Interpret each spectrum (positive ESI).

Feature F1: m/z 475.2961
419.2335   0.076 = C24H36O4P+ loss of C4H8 / 364.1747   0.255 / 363.1714   0.826 = C20H28O4P+ loss of C8H16 / 308.1111   0.179 / 307.1080   1.000 = C16H20O4P+ loss of C12H24 / 253.0506   0.041 / 252.0487   0.223 / 251.0466   0.961 = C12H12O4P+ /
175.0146   0.045 = C6H8O4P+ / 147.1172   0.043 = C11H15+
Interpretation: Tentatively bis(2,4-ditert-butylphenyl) hydrogen phosphate, CC(C)(C)c1ccc(OP(=O)(O)Oc2ccc(C(C)(C)C)cc2C(C)(C)C)c(C(C)(C)C)c1 (C28H43O4P, [M+H]+). Class: Organic phosphoric acids and derivatives. RT 10.4 min.
Candidates for C28H43O4P [M+H]+, with the chance of each: bis(2,4-ditert-butylphenyl) hydrogen phosphate, CC(C)(C)c1ccc(OP(=O)(O)Oc2ccc(C(C)(C)C)cc2C(C)(C)C)c(C(C)(C)C)c1: 0.57; not listed: 0.43

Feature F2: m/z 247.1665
189.1136   0.035 / 165.1131   0.140 = C8H13N4+ loss of C4H6N2 / 149.0899   0.028 / 148.0872   0.313 = C8H10N3+ loss of C4H9N3 / 125.0900   0.053 / 124.0875   1.000 = C6H10N3+ loss of C6H9N3 / 107.0610   0.063 = C6H7N2+ loss of C6H12N4
Interpretation: Ion formula probably C12H19N6+. RT 14.2 min.

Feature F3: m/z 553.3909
553.3884   0.460 = C30H58NaO5S+ precursor / 315.1779   0.053 / 314.1834   0.173 / 313.1804   1.000 = C15H30NaO3S+ / 312.1717   0.027 / 263.1975   0.061 = C15H28NaO2+
Interpretation: Likely formula C30H58O5S ([M+Na]+, ion C30H58NaO5S+). RT 12.5 min.
Candidates for C30H58O5S [M+Na]+, with the chance of each: Didodecyl 3,3'-sulphinylbispropionate, CCCCCCCCCCCCOC(=O)CC[S+]([O-])CCC(=O)OCCCCCCCCCCCC: 0.37; not listed: 0.63

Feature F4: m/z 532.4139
532.4134   1.000 = C36H54NO2+ precursor / 507.2736   0.067 / 486.4086   0.073 = C35H52N+ loss of CH2O2 / 447.2249   0.075 / 435.2512   0.087 / 256.1331   0.188 = C16H18NO2+ / 244.1307   0.135 / 210.1263   0.079 = C15H16N+ /
198.1266   0.179 = C14H16N+ / 135.1176   0.061 = C10H15+
Interpretation: Ion formula probably C36H54NO2+. RT 10.5 min.

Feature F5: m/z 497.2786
497.2787   1.000 = C28H43NaO4P+ precursor / 457.3311   0.060 / 442.2164   0.106 / 441.2174   0.352 = C24H35NaO4P+ loss of C4H8
Interpretation: Tentatively bis(2,4-ditert-butylphenyl) hydrogen phosphate, CC(C)(C)c1ccc(OP(=O)(O)Oc2ccc(C(C)(C)C)cc2C(C)(C)C)c(C(C)(C)C)c1 (C28H43O4P, [M+Na]+). Class: Organic phosphoric acids and derivatives. This ion alone may not settle the call. RT 10.4 min.

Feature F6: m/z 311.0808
311.0798   0.225 = C12H15N4O4S+ precursor / 245.1020   0.138 = C12H13N4O2+ loss of H2O2S / 230.0778   0.134 / 218.0238   0.122 = C6H8N3O4S+ loss of C6H7N / 173.0585   0.110 / 156.0764   1.000 = C6H10N3O2+ loss of C6H5NO2S / 156.0117   0.375 = C6H6NO2S+ loss of C6H9N3O2 / 154.0620   0.175 = C6H8N3O2+ loss of C6H7NO2S /
141.0528   0.103 / 108.0449   0.440 = C6H6NO+
Interpretation: Likely Sulfadimethoxine, COc1cc(NS(=O)(=O)c2ccc(N)cc2)nc(OC)n1 (C12H14N4O4S, [M+H]+). Class: Benzene and substituted derivatives. RT 5.2 min.
Candidates for C12H14N4O4S [M+H]+, with the chance of each: Sulfadimethoxine, COc1cc(NS(=O)(=O)c2ccc(N)cc2)nc(OC)n1: 0.78; sulphamoprine, COc1cc(OC)nc(NS(=O)(=O)c2ccc(N)cc2)n1: 0.09; Sulfadoxine, COc1ncnc(NS(=O)(=O)c2ccc(N)cc2)c1OC: 0.05; not listed: 0.08

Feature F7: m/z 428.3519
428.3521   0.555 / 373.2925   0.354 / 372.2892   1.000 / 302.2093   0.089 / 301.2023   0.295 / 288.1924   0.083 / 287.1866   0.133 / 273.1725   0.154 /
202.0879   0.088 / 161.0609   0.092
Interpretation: Precursor loses C4H8 to 372.2892. Ranked ion formulas (unconfirmed): C28H46NO2+ 0.54. Top candidate: [M+H]+ of C28H45NO2. If C28H46NO2+: fragment formulas: 372.2892 C24H38NO2+, 302.2093 C19H28NO2+, 202.0879 C12H12NO2+, 161.0609 C10H9O2+. RT 11.3 min.

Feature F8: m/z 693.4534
693.4523   1.000 = C37H66NaO10+ precursor / 691.5041   0.080 / 506.3501   0.056 / 505.3512   0.198 / 437.2129   0.134 = C21H34NaO8+ / 227.1257   0.063 = C10H20NaO4+ / 211.0947   0.051 = C9H16NaO4+
Interpretation: Ion formula probably C37H66NaO10+. RT 11.2 min.

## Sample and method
Species named by the depositors: Homo sapiens
Instrument: maXis
Preparation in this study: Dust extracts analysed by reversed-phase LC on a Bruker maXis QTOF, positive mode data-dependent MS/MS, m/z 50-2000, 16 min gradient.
Title: Mattress Dust
Repository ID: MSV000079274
